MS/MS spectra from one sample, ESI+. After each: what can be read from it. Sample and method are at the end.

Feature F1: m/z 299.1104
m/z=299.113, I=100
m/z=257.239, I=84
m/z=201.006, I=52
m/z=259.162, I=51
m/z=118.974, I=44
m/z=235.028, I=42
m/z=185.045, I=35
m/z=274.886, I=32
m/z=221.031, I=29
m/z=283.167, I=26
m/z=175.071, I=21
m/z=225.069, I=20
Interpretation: The ion is C12H20NaO7+. Another ion of the same compound would help confirm this. Some main peaks are unassigned, so the spectrum may be mixed. Elutes at 4.5 min.

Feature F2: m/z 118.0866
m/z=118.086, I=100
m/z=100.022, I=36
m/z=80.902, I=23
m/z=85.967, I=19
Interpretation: Best ion formula, uncertain: C5H12NO2+. Elutes at 4.4 min.

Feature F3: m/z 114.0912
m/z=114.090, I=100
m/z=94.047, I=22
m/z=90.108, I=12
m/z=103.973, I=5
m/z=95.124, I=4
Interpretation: Best ion formula, uncertain: C6H12NO+. Elutes at 4.4 min.

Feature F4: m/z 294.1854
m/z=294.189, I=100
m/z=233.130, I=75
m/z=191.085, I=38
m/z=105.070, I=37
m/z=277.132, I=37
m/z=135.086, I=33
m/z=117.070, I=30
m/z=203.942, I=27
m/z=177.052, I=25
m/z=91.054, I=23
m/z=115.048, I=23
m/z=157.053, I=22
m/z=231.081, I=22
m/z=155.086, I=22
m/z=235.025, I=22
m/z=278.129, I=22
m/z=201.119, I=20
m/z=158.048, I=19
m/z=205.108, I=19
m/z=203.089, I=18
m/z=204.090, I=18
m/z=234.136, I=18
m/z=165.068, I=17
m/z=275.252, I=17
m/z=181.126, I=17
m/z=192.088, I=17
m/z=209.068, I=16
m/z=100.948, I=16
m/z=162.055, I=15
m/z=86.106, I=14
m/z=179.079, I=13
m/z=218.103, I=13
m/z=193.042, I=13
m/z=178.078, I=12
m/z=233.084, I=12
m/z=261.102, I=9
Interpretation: Tentative formulas, best first: C20H24NO+, score 0.66. Top candidate: [M+H]+ of C20H23NO. Small ions: 155.086 C12H11+, 117.070 C9H9+, 105.070 C8H9+, 91.054 C7H7+. Possible markers: 91.054 (benzyl or tropylium). Elutes at 4.6 min.

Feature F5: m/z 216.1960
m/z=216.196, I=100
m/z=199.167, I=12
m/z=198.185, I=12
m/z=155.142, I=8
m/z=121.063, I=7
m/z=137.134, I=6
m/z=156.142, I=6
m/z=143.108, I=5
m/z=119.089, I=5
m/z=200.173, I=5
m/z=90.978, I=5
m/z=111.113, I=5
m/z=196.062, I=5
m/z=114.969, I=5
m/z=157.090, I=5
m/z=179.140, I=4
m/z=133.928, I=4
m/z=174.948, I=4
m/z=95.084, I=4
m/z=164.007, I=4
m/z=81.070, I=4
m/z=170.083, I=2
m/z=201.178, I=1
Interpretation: Peaks explained: 198.185 C12H24NO+, 155.142 C10H19O+, 137.134 C10H17+, 81.070 C6H9+. Ion C12H26NO2+, likely [M+H]+ of C12H25NO2; structure open. Elutes at 4.7 min.

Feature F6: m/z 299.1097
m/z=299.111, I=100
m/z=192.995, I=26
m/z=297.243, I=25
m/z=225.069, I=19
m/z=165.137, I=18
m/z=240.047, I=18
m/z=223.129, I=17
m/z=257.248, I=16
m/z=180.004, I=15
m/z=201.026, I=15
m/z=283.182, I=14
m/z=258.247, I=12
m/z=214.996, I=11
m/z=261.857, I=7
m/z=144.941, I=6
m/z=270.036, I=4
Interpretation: The ion is C12H20NaO7+. Another ion of the same compound would help confirm this. Some main peaks are unassigned, so the spectrum may be mixed. Elutes at 4.5 min.

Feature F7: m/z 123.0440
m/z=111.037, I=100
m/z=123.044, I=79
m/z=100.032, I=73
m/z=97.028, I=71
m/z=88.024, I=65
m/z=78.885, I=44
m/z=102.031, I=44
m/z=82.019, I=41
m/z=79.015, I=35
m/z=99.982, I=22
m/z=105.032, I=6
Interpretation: Best ion formula, uncertain: C7H7O2+. This spectrum alone may not be enough to confirm it. Some main peaks are unassigned, so the spectrum may be mixed. Elutes at 4.4 min.

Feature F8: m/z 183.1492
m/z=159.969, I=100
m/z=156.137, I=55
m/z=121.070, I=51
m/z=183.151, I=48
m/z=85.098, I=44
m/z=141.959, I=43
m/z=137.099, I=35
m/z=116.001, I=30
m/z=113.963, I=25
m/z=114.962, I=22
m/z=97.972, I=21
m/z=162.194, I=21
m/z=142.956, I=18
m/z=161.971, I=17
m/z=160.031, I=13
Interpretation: Best ion formula, uncertain: C10H19N2O+. This spectrum alone may not be enough to confirm it. Some main peaks are unassigned, so the spectrum may be mixed. Elutes at 4.5 min.

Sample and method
Organism listed for the study: Homo sapiens
MS platform: maXis
Method: UPLC-Q-TOF maXis positive mode
Material: personal beauty product
Title: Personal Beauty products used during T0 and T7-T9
